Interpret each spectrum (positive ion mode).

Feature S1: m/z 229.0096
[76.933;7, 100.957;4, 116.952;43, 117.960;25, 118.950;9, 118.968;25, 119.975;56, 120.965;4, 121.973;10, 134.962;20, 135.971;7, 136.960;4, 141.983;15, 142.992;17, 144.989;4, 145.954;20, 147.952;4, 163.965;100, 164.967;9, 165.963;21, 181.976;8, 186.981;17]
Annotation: Reads as inorganic or metal-containing ion. Estimated probability 0.80. Observed at 6.1 min.

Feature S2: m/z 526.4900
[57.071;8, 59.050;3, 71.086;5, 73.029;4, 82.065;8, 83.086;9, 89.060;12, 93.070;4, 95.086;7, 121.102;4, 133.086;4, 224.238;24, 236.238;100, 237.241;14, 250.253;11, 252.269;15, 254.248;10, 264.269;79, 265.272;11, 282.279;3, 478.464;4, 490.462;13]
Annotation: By mass alone: 95.086 C7H11+, 89.060 C4H9O2+, 83.086 C6H11+, 82.065 C5H8N+, 57.071 C4H9+. Observed at 6.2 min.

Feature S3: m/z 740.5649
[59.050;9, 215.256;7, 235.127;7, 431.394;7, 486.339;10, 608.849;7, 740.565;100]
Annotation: Composition C40H79NNaO9+; not identified further. Another ion of the same compound would help confirm this. Observed at 6.3 min.

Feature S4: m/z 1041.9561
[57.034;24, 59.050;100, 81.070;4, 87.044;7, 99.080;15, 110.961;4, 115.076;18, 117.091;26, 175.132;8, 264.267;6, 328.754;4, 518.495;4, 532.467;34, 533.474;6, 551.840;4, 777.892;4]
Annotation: Likely the lipid Cer 32:1;O2 (C32H63NO3, [2M+Na]+). Another ion of the same compound would help confirm this. Estimated probability 0.79. Observed at 6.5 min.
Annotated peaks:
- 57.034: C3H5O+
- 59.050: C3H7O+
- 81.070: C6H9+
- 87.044: C4H7O2+
- 99.080: C6H11O+
- 115.076: C6H11O2+
- 117.091: C6H13O2+
- 175.132: C9H19O3+
- 518.495: C34H64NO2+

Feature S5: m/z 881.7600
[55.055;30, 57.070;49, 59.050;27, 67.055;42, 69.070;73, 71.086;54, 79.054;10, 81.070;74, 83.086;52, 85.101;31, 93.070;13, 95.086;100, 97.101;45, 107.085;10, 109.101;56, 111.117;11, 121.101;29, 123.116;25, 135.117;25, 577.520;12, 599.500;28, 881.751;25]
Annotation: Likely formula C55H102O6 ([M+Na]+, ion C55H102NaO6+). Class: Glycerolipids. Estimated probability 0.89. Observed at 6.8 min.
Annotated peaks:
- 55.055: C4H7+
- 57.070: C4H9+
- 59.050: C3H7O+
- 67.055: C5H7+
- 69.070: C5H9+
- 71.086: C5H11+
- 79.054: C6H7+
- 81.070: C6H9+
- 83.086: C6H11+
- 85.101: C6H13+
- 93.070: C7H9+
- 95.086: C7H11+
- 97.101: C7H13+
- 107.085: C8H11+
- 109.101: C8H13+
- 111.117: C8H15+
- 121.101: C9H13+
- 123.116: C9H15+
- 135.117: C10H15+
- 881.751: precursor

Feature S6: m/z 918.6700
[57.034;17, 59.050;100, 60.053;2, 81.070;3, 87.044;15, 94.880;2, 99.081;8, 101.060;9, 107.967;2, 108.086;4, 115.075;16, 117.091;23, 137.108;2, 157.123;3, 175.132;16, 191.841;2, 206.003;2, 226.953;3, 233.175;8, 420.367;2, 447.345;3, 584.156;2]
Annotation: By mass alone: 87.044 C4H7O2+, 59.050 C3H7O+, 57.034 C3H5O+. Observed at 7.0 min.

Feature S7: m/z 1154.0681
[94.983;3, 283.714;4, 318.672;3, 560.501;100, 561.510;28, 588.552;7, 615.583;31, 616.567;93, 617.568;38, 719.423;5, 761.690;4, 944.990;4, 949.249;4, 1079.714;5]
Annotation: Tentative composition C72H142N2NaO6+. Another ion of the same compound would help confirm this. Much of the strong signal is not assigned to this ion. Observed at 7.1 min.

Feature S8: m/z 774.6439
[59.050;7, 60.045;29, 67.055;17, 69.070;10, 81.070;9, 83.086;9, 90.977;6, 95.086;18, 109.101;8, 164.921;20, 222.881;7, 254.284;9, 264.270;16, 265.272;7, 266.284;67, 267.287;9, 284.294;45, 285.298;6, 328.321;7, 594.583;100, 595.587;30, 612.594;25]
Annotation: Tentatively the lipid HexCer 38:0;O3 (C44H87NO9, [M+H]+). Estimated probability 0.65. Observed at 7.7 min.
Annotated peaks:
- 59.050: C3H7O+
- 60.045: C2H6NO+
- 67.055: C5H7+
- 69.070: C5H9+
- 81.070: C6H9+
- 83.086: C6H11+
- 95.086: C7H11+
- 109.101: C8H13+
- 254.284: C17H36N+
- 264.270: C18H34N+
- 266.284: C18H36N+
- 284.294: C18H38NO+
- 328.321: C20H42NO2+
- 594.583: C38H76NO3+
- 612.594: C38H78NO4+

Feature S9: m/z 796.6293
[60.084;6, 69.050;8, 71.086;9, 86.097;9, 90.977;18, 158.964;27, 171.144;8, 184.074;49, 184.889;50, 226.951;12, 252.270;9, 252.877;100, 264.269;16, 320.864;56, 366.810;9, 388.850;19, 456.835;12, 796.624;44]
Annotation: By mass alone: 86.097 C5H12N+, 71.086 C5H11+. Observed at 7.7 min.

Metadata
Source: Homo sapiens
Acquired on: Q Exactive
Time: day 3
Material: feces
Extract: ethanol-water (9:1)
Method: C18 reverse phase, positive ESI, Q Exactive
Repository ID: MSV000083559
